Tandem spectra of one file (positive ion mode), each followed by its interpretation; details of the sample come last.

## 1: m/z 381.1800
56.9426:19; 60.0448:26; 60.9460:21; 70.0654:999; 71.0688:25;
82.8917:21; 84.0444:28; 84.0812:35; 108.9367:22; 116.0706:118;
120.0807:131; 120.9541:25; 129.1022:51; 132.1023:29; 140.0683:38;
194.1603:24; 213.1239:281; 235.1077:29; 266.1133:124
Formula candidates: C22H25N2O4+, score 0.57. If right, neutral C22H24N2O4, [M+H]+. Assuming C22H25N2O4+: main product ions: 213.1239 C10H17N2O3+, 129.1022 C6H13N2O+, 120.0807 C8H10N+, 116.0706 C5H10NO2+, 70.0654 C4H8N+. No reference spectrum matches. Observed at 50 s.

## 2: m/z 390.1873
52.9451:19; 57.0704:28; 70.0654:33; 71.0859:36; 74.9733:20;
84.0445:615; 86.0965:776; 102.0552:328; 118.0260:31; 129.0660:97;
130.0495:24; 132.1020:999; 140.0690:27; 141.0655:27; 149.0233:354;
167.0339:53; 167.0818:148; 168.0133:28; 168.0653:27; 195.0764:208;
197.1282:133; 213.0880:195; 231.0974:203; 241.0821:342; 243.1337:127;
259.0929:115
[M+H]+ of C16H27N3O8; a weak lead is Glu-Glu-Leu, CC(C)CC(NC(=O)C(CCC(=O)O)NC(=O)C(N)CCC(=O)O)C(=O)O or something close to it. Class: Polypeptides. (p = 0.52). Observed at 62 s.
Annotated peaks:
  84.0445: C4H6NO+
  86.0965: C5H12N+
  102.0552: C4H8NO2+
  129.0660: C5H9N2O2+
  132.1020: C6H14NO2+
  149.0233: C8H5O3+
  167.0339: C8H7O4+
  167.0818: C8H11N2O2+
  195.0764: C9H11N2O3+ (C7H17NO5 lost)
  197.1282: C10H17N2O2+ (C6H11NO6 lost)
  213.0880: C9H13N2O4+ (C7H15NO4 lost)
  231.0974: C9H15N2O5+ (C7H13NO3 lost)
  241.0821: C10H13N2O5+ (C6H15NO3 lost)
  243.1337: C11H19N2O4+ (C5H9NO4 lost)
  259.0929: C10H15N2O6+ (C6H13NO2 lost)
Candidates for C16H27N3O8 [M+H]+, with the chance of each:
  Glu-Glu-Leu, CC(C)CC(NC(=O)C(CCC(=O)O)NC(=O)C(N)CCC(=O)O)C(=O)O (34%)
  Glu-Glu-Ile, CCC(C)C(NC(=O)C(CCC(=O)O)NC(=O)C(N)CCC(=O)O)C(=O)O (10%)
  something else (56%)

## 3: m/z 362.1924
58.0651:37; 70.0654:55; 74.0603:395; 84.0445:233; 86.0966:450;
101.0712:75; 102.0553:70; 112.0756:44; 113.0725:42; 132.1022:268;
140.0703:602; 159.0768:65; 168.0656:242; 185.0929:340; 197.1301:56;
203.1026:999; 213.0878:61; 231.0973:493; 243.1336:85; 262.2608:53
[M+H]+ of C15H27N3O7; a weak lead is Thr-Glu-Ile, CCC(C)C(NC(=O)C(CCC(=O)O)NC(=O)C(N)C(C)O)C(=O)O or something close to it. Class: Polypeptides. (p = 0.51). Observed at 60 s.
Annotated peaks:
  70.0654: C4H8N+
  74.0603: C3H8NO+
  84.0445: C4H6NO+
  86.0966: C5H12N+
  101.0712: C4H9N2O+
  102.0553: C4H8NO2+
  112.0756: C6H10NO+
  132.1022: C6H14NO2+
  140.0703: C7H10NO2+
  159.0768: C6H11N2O3+
  168.0656: C8H10NO3+ (C7H18N2O4 lost)
  185.0929: C8H13N2O3+ (C7H15NO4 lost)
  203.1026: C8H15N2O4+ (C7H13NO3 lost)
  213.0878: C9H13N2O4+ (C6H15NO3 lost)
  231.0973: C9H15N2O5+ (C6H13NO2 lost)
  243.1336: C11H19N2O4+ (C4H9NO3 lost)
Candidates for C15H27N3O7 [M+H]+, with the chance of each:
  Thr-Glu-Leu, CC(C)CC(NC(=O)C(CCC(=O)O)NC(=O)C(N)C(C)O)C(=O)O (25%)
  Thr-Glu-Ile, CCC(C)C(NC(=O)C(CCC(=O)O)NC(=O)C(N)C(C)O)C(=O)O (9%)
  something else (66%)

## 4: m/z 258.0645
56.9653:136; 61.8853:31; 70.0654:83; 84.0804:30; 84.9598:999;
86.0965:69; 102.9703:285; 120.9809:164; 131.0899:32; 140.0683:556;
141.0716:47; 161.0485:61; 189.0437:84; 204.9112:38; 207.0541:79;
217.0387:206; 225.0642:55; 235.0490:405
Likely calcium adduct ion: CaC9H16NO5+. (p = 0.75). Observed at 99 s.

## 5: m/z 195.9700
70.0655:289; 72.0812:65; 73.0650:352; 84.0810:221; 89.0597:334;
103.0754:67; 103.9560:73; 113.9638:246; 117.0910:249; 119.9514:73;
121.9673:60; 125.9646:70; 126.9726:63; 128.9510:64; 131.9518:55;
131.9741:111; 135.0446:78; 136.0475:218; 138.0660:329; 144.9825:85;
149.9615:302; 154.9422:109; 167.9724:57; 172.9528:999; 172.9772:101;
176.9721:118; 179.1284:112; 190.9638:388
No formula scored well. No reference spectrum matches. Observed at 78 s.

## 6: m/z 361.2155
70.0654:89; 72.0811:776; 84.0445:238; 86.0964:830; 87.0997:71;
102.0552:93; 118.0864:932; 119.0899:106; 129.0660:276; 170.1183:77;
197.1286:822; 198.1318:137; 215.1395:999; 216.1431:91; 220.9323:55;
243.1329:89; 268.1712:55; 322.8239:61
Formula candidates: C17H33N2O4S+, score 0.79. If right, neutral C17H32N2O4S, [M+H]+. Assuming C17H33N2O4S+: fragments: 243.1329 C11H19N2O4+, 215.1395 C10H19N2O3+, 197.1286 C10H17N2O2+, 170.1183 C9H16NO2+, 129.0660 C5H9N2O2+, 118.0864 C5H12NO2+, 102.0552 C4H8NO2+, 86.0964 C5H12N+, 84.0445 C4H6NO+, 72.0811 C4H10N+, 70.0654 C4H8N+. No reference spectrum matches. Observed at 98 s.

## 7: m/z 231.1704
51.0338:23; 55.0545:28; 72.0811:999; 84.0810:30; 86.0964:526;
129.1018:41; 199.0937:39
[M+H]+ of C11H22N2O3; a weak lead is ValylIsoleucine, CCC(C)C(NC(=O)C(N)C(C)C)C(=O)O or something close to it. Class: Carboxylic acids and derivatives. (p = 0.54). Observed at 73 s.
Annotated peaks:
  72.0811: C4H10N+ (C7H13NO3 lost)
  86.0964: C5H12N+ (C6H11NO3 lost)
  129.1018: C6H13N2O+ (C5H10O2 lost)

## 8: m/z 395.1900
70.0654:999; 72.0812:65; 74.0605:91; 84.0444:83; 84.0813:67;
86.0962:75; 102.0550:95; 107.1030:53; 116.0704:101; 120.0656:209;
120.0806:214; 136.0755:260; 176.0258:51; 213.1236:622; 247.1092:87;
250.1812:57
Ion C18H27N4O6+, likely [M+H]+ of C18H26N4O6; structure open. Class: Polypeptides. (p = 0.80). Observed at 66 s.
Annotated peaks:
  70.0654: C4H8N+
  72.0812: C4H10N+
  74.0605: C3H8NO+
  84.0444: C4H6NO+
  84.0813: C5H10N+
  86.0962: C5H12N+
  102.0550: C4H8NO2+
  116.0704: C5H10NO2+
  120.0656: C4H10NO3+
  120.0806: C8H10N+
  136.0755: C8H10NO+
  213.1236: C10H17N2O3+ (C8H10N2O3 lost)
  250.1812: C15H24NO2+ (C3H3N3O4 lost)
Candidates, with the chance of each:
  CC(NC(=O)C1CCC(=O)N1)C(=O)N1CCCC1C(=O)N1CCCC1C(=O)O as [M+H]+ (in silico) (16%)
  CC(NC(=O)C(N)CCC(=O)O)C(=O)N1CCCC1C(=O)N1CCCC1C(=O)O as [M+H-H2O]+ (in silico) (3%)
  something else (81%)

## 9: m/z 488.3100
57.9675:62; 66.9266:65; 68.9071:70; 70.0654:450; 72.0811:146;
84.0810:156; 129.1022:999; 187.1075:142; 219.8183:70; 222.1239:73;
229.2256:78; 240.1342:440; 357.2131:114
Small ions: 129.1022 C6H13N2O+, 84.0810 C5H10N+, 72.0811 C4H10N+, 70.0654 C4H8N+. Possible markers: 84.0810 (lysine or pipecolate immonium), 70.0654 (proline immonium). No formula scored well. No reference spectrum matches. Observed at 62 s.

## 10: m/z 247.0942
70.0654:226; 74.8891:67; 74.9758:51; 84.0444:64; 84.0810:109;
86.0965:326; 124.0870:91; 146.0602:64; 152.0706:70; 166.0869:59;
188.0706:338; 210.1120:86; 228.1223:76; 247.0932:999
Small ions: 152.0706 C8H10NO2+, 124.0870 C6H10N3+, 86.0965 C5H12N+, 84.0810 C5H10N+, 84.0444 C4H6NO+, 70.0654 C4H8N+. Possible markers: 86.0965 (leucine or isoleucine immonium), 84.0810 (lysine or pipecolate immonium), 84.0444 (glutamate or glutamine fragment). No formula scored well. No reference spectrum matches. Observed at 51 s.

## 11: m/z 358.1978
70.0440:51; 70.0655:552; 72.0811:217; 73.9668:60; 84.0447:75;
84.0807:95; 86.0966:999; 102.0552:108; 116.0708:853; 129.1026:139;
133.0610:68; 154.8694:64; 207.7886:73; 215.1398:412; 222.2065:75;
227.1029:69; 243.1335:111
[M+H]+ of C16H27N3O6; a weak lead is Ile-Glu-Pro, CCC(C)C(N)C(=O)NC(CCC(=O)O)C(=O)N1CCCC1C(=O)O or something close to it. Class: Carboxylic acids and derivatives. (p = 0.52). Observed at 56 s.
Annotated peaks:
  70.0655: C4H8N+
  72.0811: C4H10N+
  84.0447: C4H6NO+
  84.0807: C5H10N+
  86.0966: C5H12N+
  102.0552: C4H8NO2+
  116.0708: C5H10NO2+
  129.1026: C6H13N2O+
  133.0610: C4H9N2O3+
  215.1398: C10H19N2O3+ (C6H9NO3 lost)
  227.1029: C10H15N2O4+ (C6H13NO2 lost)
  243.1335: C11H19N2O4+ (C5H9NO2 lost)
Candidates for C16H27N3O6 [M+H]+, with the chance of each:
  Ile-Glu-Pro, CCC(C)C(N)C(=O)NC(CCC(=O)O)C(=O)N1CCCC1C(=O)O (26%)
  Leu-Glu-Pro, CC(C)CC(N)C(=O)NC(CCC(=O)O)C(=O)N1CCCC1C(=O)O (8%)
  something else (66%)

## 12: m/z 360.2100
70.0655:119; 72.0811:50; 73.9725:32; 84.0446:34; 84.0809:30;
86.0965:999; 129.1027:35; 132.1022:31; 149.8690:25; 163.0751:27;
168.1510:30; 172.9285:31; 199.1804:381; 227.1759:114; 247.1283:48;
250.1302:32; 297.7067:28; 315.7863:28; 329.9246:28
Small ions: 86.0965 C5H12N+, 70.0655 C4H8N+. Possible markers: 86.0965 (leucine or isoleucine immonium). Formula candidates: C20H30N3OS+, score 0.24. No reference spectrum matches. Observed at 50 s.

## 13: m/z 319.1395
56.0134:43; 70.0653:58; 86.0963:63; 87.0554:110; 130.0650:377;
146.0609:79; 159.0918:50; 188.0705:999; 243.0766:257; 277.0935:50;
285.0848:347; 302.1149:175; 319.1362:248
[M+H]+ of C15H18N4O4; probably Asn-Trp, NC(=O)CC(N)C(=O)NC(Cc1c[nH]c2ccccc12)C(=O)O or a near isomer. Class: Carboxylic acids and derivatives. (p = 0.71). Observed at 84 s.
Annotated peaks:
  56.0134: C2H2NO+
  70.0653: C4H8N+
  86.0963: C5H12N+
  87.0554: C3H7N2O+
  130.0650: C9H8N+ (C6H11N3O4 lost)
  146.0609: C9H8NO+ (C6H11N3O3 lost)
  159.0918: C10H11N2+ (C5H8N2O4 lost)
  188.0705: C11H10NO2+ (C4H9N3O2 lost)
  243.0766: C13H11N2O3+ (C2H8N2O lost)
  277.0935: C12H13N4O4+ (C3H6 lost)
  302.1149: C15H16N3O4+ (NH3 lost)
Candidates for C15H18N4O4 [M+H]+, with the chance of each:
  Asn-Trp, NC(=O)CC(N)C(=O)NC(Cc1c[nH]c2ccccc12)C(=O)O (71%)
  something else (29%)

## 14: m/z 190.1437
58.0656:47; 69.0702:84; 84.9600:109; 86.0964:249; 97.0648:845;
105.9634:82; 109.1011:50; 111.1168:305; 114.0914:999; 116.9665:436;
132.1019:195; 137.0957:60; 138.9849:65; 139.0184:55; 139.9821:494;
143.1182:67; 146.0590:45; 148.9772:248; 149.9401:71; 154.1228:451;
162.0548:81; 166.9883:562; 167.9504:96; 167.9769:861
Tentative composition C9H20NO3+. (p = 0.78). Observed at 71 s.
Annotated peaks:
  58.0656: C3H8N+ (C6H12O3 lost)
  69.0702: C5H9+ (C4H11NO3 lost)
  86.0964: C5H12N+ (C4H8O3 lost)
  97.0648: C6H9O+ (C3H11NO2 lost)
  109.1011: C8H13+ (CH7NO3 lost)
  111.1168: C8H15+ (CH5NO3 lost)
  114.0914: C6H12NO+ (C3H8O2 lost)
  132.1019: C6H14NO2+ (C3H6O lost)
  137.0957: C9H13O+ (2 H2O + NH3 lost)
  154.1228: C9H16NO+ (2 H2O lost)

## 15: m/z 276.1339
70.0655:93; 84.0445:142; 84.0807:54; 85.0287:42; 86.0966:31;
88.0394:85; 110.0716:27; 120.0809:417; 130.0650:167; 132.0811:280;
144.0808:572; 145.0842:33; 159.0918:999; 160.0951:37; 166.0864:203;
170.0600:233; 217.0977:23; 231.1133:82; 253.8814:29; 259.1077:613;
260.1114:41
[M+H]+ of C14H17N3O3; probably tryptophylalanine, CC(NC(=O)C(N)Cc1c[nH]c2ccccc12)C(=O)O or a near isomer. (p = 0.74). Observed at 59 s.
Annotated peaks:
  70.0655: C4H8N+
  84.0445: C4H6NO+ (C10H12N2O2 lost)
  84.0807: C5H10N+ (C9H8N2O3 lost)
  85.0287: C4H5O2+ (C10H13N3O lost)
  88.0394: C3H6NO2+ (C11H12N2O lost)
  120.0809: C8H10N+ (C6H8N2O3 lost)
  130.0650: C9H8N+ (C5H10N2O3 lost)
  132.0811: C9H10N+ (C5H8N2O3 lost)
  144.0808: C10H10N+ (C4H8N2O3 lost)
  159.0918: C10H11N2+ (C4H7NO3 lost)
  166.0864: C9H12NO2+ (C5H6N2O lost)
  170.0600: C11H8NO+ (C3H10N2O2 lost)
  231.1133: C13H15N2O2+ (CH3NO lost)
  259.1077: C14H15N2O3+ (NH3 lost)
Candidates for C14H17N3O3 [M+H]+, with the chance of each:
  tryptophylalanine, CC(NC(=O)C(N)Cc1c[nH]c2ccccc12)C(=O)O (74%)
  something else (26%)

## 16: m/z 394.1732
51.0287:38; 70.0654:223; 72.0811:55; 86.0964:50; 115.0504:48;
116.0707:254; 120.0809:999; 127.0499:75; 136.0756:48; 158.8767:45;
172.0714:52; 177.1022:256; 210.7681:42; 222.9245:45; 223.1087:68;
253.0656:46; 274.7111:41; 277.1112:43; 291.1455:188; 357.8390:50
Small ions: 172.0714 C6H10N3O3+, 127.0499 C5H7N2O2+, 120.0809 C8H10N+, 116.0707 C5H10NO2+, 72.0811 C4H10N+, 70.0654 C4H8N+. Possible markers: 120.0809 (phenylalanine immonium), 70.0654 (proline immonium). No formula scored well. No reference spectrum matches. Observed at 50 s.

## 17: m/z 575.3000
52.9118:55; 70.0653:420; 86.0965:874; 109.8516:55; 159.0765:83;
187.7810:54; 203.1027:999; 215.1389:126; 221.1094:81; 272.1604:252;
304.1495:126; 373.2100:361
Small ions: 159.0765 C6H11N2O3+, 86.0965 C5H12N+, 70.0653 C4H8N+. Possible markers: 86.0965 (leucine or isoleucine immonium), 70.0653 (proline immonium). No formula scored well. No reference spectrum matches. Observed at 53 s.

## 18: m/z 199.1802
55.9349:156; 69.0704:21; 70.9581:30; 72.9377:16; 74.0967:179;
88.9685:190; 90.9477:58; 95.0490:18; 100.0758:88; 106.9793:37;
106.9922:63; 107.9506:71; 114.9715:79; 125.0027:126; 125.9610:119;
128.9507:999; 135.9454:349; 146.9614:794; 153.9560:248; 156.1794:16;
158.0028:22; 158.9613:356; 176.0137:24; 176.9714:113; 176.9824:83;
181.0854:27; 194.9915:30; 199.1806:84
Tentative composition C11H23N2O+. This spectrum alone may not be enough to confirm it. Much of the strong signal is not assigned to this ion. Observed at 63 s.

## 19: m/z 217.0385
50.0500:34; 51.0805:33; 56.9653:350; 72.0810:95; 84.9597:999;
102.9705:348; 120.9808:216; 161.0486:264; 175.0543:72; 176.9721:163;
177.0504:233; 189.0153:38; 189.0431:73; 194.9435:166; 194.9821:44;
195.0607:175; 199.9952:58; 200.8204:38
Likely calcium adduct ion: CaC7H13O5+. (p = 0.56). Observed at 97 s.

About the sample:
Sample origin: Homo sapiens
Mass spectrometer: Q Exactive
Preparation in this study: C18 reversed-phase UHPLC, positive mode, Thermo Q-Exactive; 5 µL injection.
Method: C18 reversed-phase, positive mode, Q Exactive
Time: waking
Project: SEED - - part 1 Jan 2018
MassIVE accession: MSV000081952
